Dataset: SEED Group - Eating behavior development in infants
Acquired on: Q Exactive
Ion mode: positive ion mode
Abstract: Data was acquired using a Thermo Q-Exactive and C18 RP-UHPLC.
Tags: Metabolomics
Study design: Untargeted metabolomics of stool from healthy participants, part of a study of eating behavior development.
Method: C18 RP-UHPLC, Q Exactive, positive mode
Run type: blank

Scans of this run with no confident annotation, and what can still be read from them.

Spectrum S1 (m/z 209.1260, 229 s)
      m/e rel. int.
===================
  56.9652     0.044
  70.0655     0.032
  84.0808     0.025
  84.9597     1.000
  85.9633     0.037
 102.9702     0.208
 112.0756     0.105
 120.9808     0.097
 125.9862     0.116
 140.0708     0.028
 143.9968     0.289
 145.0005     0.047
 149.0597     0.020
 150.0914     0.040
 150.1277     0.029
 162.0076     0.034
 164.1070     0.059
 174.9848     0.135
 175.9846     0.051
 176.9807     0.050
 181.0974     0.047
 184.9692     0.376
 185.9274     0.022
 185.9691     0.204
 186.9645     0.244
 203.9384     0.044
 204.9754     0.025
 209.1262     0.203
Ion formula probably C9H18N2NaO2+. Another ion of the same compound would help confirm this. Much of the strong signal is not assigned to this ion.

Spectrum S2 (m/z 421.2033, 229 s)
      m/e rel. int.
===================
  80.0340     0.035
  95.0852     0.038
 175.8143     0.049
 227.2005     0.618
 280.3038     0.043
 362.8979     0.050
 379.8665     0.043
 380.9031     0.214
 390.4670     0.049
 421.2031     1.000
Ion C17H34NaO10+, likely [M+Na]+ of C17H34O10; structure open. Another ion of the same compound would help confirm this.
Peak assignments: 421.2031: precursor; 227.2005: C14H27O2+; 95.0852: C7H11+

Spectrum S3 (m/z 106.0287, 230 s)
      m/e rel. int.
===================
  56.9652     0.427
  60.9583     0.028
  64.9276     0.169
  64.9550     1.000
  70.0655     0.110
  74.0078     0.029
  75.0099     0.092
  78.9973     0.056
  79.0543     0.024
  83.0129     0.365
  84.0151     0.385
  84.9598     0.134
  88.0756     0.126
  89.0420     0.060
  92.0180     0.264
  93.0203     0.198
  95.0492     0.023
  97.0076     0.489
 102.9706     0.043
Not annotated.

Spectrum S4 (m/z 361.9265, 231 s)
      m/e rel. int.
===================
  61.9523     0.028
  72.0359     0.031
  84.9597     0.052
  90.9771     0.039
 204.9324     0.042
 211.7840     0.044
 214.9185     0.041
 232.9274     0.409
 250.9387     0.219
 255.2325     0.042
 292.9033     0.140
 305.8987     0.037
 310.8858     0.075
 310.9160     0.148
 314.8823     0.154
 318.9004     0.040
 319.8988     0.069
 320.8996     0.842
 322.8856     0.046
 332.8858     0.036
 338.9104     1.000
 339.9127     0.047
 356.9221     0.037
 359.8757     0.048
Reads as inorganic or metal-containing ion.

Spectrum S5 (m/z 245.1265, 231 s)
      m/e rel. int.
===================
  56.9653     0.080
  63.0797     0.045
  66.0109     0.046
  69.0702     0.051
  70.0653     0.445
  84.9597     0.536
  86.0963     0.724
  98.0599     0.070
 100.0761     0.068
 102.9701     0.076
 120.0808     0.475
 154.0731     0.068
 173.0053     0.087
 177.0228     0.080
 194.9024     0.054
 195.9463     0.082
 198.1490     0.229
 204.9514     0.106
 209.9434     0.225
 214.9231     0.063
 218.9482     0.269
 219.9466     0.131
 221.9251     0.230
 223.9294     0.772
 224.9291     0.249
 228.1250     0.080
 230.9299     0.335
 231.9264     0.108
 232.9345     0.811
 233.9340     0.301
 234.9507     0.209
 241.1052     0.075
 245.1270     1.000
By mass alone: 120.0808 C8H10N+, 100.0761 C5H10NO+, 86.0963 C5H12N+, 70.0653 C4H8N+, 69.0702 C5H9+.

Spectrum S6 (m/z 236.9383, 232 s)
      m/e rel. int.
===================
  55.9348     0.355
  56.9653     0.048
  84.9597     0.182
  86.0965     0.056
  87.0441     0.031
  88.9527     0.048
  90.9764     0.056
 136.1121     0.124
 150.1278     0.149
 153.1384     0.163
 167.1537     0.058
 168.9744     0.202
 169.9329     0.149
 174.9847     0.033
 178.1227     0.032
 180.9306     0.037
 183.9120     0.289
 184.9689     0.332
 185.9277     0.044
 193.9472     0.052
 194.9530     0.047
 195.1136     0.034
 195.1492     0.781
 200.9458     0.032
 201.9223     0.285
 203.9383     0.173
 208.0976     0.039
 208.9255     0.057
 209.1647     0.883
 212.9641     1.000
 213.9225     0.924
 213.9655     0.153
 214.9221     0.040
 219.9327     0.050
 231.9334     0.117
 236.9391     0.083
Reads as inorganic or metal-containing ion.

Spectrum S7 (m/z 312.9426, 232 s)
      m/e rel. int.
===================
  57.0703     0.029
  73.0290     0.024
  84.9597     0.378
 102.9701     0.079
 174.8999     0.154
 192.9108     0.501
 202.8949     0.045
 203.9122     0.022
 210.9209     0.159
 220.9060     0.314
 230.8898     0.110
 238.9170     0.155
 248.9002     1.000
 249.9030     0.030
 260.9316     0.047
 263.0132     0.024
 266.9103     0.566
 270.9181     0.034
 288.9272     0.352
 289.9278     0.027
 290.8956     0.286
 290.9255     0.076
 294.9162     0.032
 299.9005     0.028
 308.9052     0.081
Reads as inorganic or metal-containing ion.

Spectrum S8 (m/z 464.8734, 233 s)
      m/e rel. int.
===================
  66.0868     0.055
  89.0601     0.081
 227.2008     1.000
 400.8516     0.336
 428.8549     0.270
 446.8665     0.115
Reads as inorganic or metal-containing ion.
